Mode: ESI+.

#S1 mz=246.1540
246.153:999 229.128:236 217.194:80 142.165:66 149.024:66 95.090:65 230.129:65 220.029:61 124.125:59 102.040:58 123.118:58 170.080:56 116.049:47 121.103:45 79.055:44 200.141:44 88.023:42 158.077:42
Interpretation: Ion formula probably C12H24NO2S+. This scan alone may not settle the call. RT = 2.7 min

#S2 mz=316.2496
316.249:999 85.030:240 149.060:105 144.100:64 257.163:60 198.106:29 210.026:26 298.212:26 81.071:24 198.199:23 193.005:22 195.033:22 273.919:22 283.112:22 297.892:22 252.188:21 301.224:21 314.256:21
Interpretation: Ion formula probably C17H34NO4+. RT = 2.8 min.
Peak assignments: 81.071 = C6H9+; 85.030 = C4H5O2+; 149.060 = C9H9O2+ (loss of C8H25NO2); 316.249 = precursor

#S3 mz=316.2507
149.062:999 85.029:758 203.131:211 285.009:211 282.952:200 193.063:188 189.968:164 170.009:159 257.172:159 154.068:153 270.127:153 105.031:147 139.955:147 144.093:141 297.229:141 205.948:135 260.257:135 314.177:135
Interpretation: Tentative formulas, best first: C17H34NO4+ (score 0.33, explains 43%). RT = 2.8 min

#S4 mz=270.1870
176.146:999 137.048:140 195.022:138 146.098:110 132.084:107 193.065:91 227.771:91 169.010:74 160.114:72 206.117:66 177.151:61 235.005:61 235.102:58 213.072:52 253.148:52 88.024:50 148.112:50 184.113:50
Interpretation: C18H24NO+; most likely C18H23NO as [M+H]+. No structure assigned. This scan alone may not settle the call. RT = 2.8 min.
Peak assignments: 146.098 = C10H12N+ (loss of C8H12O); 148.112 = C10H14N+ (loss of C8H10O); 160.114 = C11H14N+ (loss of C7H10O); 176.146 = C12H18N+ (loss of C6H6O); 184.113 = C13H14N+ (loss of C5H10O)

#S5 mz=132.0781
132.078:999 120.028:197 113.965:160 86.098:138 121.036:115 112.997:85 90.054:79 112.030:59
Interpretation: Ion formula probably C4H10N3O2+. This scan alone may not settle the call. RT = 2.8 min

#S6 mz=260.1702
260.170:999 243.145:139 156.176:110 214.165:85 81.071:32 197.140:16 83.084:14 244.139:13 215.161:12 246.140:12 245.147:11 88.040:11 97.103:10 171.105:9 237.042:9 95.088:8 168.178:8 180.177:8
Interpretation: Ion formula probably C13H26NO2S+. RT = 2.9 min.
Peak assignments: 81.071 = C6H9+ (loss of C7H17NO2S); 83.084 = C6H11+ (loss of C7H15NO2S); 88.040 = C3H6NO2+ (loss of C10H20S); 97.103 = C7H13+ (loss of C6H13NO2S); 156.176 = C10H22N+ (loss of C3H4O2S); 180.177 = C12H22N+ (loss of CH4O2S); 214.165 = C12H24NS+ (loss of CH2O2); 243.145 = C13H23O2S+ (loss of NH3); 244.139 = C12H22NO2S+ (loss of CH4); 260.170 = precursor
Ranked candidates for C13H25NO2S [M+H]+: CCCCCC=CCCCNC(CS)C(=O)O 0.44; none of these 0.56

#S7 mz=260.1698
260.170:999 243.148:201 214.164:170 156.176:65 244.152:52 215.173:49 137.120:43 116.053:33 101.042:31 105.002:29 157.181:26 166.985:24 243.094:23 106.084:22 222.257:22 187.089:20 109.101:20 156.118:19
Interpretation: Ion formula probably C13H26NO2S+. This scan alone may not settle the call. RT = 2.9 min.
Peak assignments: 101.042 = C5H9S+ (loss of C8H17NO2); 105.002 = C3H5O2S+ (loss of C10H21N); 109.101 = C8H13+ (loss of C5H13NO2S); 116.053 = C5H10NS+ (loss of C8H16O2); 156.176 = C10H22N+ (loss of C3H4O2S); 214.164 = C12H24NS+ (loss of CH2O2); 260.170 = precursor
Ranked candidates for C13H25NO2S [M+H]+: 2-nonyl-1,3-thiazolidine-4-carboxylic acid, CCCCCCCCCC1NC(C(=O)O)CS1 0.11; none of these 0.89

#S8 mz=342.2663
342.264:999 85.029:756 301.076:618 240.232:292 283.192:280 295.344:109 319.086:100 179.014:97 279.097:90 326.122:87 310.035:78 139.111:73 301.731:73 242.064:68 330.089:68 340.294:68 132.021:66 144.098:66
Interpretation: Ion formula probably C19H36NO4+. Likely class: Fatty Acyls. RT = 2.9 min.
Peak assignments: 85.029 = C4H5O2+; 139.111 = C9H15O+; 240.232 = C15H30NO+ (loss of C4H6O3); 283.192 = C16H27O4+ (loss of C3H9N); 342.264 = precursor

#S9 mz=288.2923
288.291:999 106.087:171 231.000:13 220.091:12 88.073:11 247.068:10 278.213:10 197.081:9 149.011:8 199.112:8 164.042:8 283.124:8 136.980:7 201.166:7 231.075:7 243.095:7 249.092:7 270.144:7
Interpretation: Ion formula probably C17H38NO2+. RT = 2.9 min.
Peak assignments: 106.087 = C4H12NO2+ (loss of C13H26); 288.291 = precursor
Ranked candidates for C17H34O2 [M+NH4]+: FA 17:0, CCCCCCCCCCCCCCCCC(=O)O 0.26; Methyl hexadecanoate, CCCCCCCCCCCCCCCC(=O)OC 0.12; none of these 0.62

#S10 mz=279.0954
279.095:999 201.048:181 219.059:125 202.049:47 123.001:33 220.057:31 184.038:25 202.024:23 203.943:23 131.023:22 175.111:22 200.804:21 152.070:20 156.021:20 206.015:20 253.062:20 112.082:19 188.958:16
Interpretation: Tentatively Triphenylphosphine oxide, O=P(c1ccccc1)(c1ccccc1)c1ccccc1 (C18H15OP, [M+H]+). RT = 2.9 min

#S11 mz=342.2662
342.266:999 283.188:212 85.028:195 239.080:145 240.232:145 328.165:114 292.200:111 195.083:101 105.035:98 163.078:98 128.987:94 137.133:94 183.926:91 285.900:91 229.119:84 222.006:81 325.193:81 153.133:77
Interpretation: Ion formula probably C19H36NO4+. This scan alone may not settle the call. RT = 3.0 min

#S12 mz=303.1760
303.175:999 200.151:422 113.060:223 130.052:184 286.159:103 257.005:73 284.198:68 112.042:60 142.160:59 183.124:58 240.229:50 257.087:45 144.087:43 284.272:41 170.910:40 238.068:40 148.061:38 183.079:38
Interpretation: Fragments with one fitting formula: 142.160 C9H20N+, 112.042 C5H6NO2+. RT = 3.0 min

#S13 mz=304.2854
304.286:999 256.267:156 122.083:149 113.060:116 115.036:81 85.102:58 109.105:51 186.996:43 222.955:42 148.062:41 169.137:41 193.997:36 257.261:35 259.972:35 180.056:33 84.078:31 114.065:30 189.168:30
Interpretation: Ion formula probably C17H38NO3+. RT = 3.0 min

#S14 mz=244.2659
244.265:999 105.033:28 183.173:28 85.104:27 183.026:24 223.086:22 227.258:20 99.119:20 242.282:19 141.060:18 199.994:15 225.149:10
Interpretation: Ion formula probably C15H34NO+. This scan alone may not settle the call. RT = 3.0 min

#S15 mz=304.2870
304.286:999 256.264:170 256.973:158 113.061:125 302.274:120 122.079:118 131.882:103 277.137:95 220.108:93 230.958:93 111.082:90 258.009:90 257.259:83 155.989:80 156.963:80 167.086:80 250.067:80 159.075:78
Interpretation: Ion formula probably C17H38NO3+. This scan alone may not settle the call. RT = 3.1 min

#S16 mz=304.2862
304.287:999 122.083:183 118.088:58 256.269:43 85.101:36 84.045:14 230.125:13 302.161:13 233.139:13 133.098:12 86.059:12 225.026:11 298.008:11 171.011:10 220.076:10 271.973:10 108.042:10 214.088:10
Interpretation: Ion formula probably C17H38NO3+. RT = 3.1 min.
Peak assignments: 84.045 = C4H6NO+; 85.101 = C6H13+; 86.059 = C4H8NO+; 118.088 = C5H12NO2+ (loss of C12H26O); 122.083 = C4H12NO3+ (loss of C13H26); 304.287 = precursor

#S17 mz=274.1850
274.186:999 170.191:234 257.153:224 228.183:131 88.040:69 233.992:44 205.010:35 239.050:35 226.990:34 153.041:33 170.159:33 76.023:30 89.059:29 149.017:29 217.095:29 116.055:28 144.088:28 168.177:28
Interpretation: Fragments with one fitting formula: 170.191 C11H24N+, 168.177 C11H22N+, 89.059 C4H9O2+, 88.040 C3H6NO2+. RT = 3.1 min

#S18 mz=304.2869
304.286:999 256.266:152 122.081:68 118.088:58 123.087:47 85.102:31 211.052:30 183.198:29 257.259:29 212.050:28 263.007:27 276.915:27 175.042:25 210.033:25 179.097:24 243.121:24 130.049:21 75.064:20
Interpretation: Ion formula probably C17H38NO3+. This scan alone may not settle the call. RT = 3.1 min

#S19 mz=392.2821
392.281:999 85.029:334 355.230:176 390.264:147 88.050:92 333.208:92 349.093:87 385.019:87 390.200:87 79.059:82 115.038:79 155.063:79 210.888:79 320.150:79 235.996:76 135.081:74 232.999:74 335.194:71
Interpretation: Tentative formulas, best first: C23H38NO4+ (score 0.14, explains 34%). Losses from the precursor: C3H9N to 333.208. RT = 3.1 min

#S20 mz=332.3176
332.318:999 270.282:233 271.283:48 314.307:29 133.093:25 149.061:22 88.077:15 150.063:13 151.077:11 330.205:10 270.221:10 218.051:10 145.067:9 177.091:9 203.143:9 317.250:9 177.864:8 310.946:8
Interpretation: Ion formula probably C19H42NO3+. This scan alone may not settle the call. RT = 3.1 min.
Peak assignments: 88.077 = C4H10NO+; 270.282 = C17H36NO+ (loss of C2H6O2); 314.307 = C19H40NO2+ (loss of H2O); 332.318 = precursor

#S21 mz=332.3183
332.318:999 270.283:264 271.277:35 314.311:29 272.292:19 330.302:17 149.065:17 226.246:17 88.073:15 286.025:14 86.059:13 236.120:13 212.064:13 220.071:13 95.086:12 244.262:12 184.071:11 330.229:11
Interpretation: Ion formula probably C19H42NO3+. This scan alone may not settle the call. RT = 3.2 min.
Peak assignments: 86.059 = C4H8NO+; 95.086 = C7H11+; 244.262 = C15H34NO+ (loss of C4H8O2); 270.283 = C17H36NO+ (loss of C2H6O2); 332.318 = precursor

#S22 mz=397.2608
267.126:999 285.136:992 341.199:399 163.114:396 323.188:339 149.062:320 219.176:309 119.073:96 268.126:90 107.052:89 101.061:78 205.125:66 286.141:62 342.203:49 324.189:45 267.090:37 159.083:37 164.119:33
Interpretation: Tentatively CC(C)(C)c1cc(CCC(=O)OCC(CO)(CO)CO)cc(C(C)(C)C)c1O or a related isomer (C22H36O6, [M+H]+). Likely class: Fatty Acyls. RT = 3.2 min.
Peak assignments: 101.061 = C5H9O2+; 107.052 = C7H7O+; 119.073 = C5H11O3+; 149.062 = C9H9O2+; 163.114 = C11H15O+; 205.125 = C13H17O2+ (loss of C9H20O4); 219.176 = C15H23O+ (loss of C7H14O5); 267.126 = C14H19O5+ (loss of C8H18O); 285.136 = C14H21O6+ (loss of C8H16); 323.188 = C18H27O5+ (loss of C4H10O); 341.199 = C18H29O6+ (loss of C4H8)
Ranked candidates for C22H36O6 [M+H]+: CC(C)(C)c1cc(CCC(=O)OCC(CO)(CO)CO)cc(C(C)(C)C)c1O 0.45; none of these 0.55

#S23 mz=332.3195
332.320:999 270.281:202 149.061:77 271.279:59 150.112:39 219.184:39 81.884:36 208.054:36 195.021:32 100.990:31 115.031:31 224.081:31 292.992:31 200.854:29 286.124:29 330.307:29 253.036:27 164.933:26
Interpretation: Ion formula probably C19H42NO3+. This scan alone may not settle the call. RT = 3.2 min

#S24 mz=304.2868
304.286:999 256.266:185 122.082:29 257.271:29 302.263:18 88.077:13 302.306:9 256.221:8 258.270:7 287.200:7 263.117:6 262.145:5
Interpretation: Tentatively N,N-bis(2-hydroxyethyl)tridecan-1-amine oxide, CCCCCCCCCCCCC[N+]([O-])(CCO)CCO or a related isomer (C17H37NO3, [M+H]+). RT = 3.2 min.
Peak assignments: 88.077 = C4H10NO+; 122.082 = C4H12NO3+ (loss of C13H26); 256.266 = C16H34NO+ (loss of CH4O2); 304.286 = precursor
Ranked candidates for C17H37NO3 [M+H]+: N,N-bis(2-hydroxyethyl)tridecan-1-amine oxide, CCCCCCCCCCCCC[N+]([O-])(CCO)CCO 0.39; none of these 0.61

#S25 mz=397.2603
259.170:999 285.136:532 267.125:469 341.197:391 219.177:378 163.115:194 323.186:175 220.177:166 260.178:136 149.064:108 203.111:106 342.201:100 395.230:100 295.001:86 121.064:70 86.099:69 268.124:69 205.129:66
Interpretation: Ion formula probably C22H37O6+. RT = 3.2 min.
Peak assignments: 121.064 = C8H9O+; 163.115 = C11H15O+; 219.177 = C15H23O+ (loss of C7H14O5); 267.125 = C14H19O5+ (loss of C8H18O); 285.136 = C14H21O6+ (loss of C8H16); 323.186 = C18H27O5+ (loss of C4H10O); 341.197 = C18H29O6+ (loss of C4H8)

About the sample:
Source: Mus musculus
MS platform: maXis
Study design: Metabolomics of a mouse model of autism induced by maternal immune stimulation (poly I:C) in pregnant mice, with offspring or dams carrying or not Streptococcus colonization. Many tissues and biofluids (feces, brain, liver, placenta, intestine, serum, urine) were sampled.
Treatment: poly I:C, Streptococcus
Material: brain
Project: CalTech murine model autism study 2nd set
